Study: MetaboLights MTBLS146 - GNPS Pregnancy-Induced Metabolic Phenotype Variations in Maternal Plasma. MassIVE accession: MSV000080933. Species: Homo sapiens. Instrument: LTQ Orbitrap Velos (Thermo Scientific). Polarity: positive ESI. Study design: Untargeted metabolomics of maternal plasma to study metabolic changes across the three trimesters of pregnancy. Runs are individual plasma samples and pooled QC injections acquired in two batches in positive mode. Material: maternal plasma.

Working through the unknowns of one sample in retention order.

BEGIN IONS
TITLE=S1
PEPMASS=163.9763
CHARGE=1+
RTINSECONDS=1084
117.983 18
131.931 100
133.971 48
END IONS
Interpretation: Reads as inorganic or metal-containing ion. A better scan would help confirm this.

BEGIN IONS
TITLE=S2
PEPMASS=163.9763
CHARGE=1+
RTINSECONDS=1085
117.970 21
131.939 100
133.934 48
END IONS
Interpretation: Reads as inorganic or metal-containing ion.

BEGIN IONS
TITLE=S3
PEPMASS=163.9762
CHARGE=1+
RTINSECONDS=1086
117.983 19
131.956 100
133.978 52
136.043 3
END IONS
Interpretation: Probably not a sample metabolite as such: iron adduct ion, FeC3H8O4+. A better scan would help confirm this.
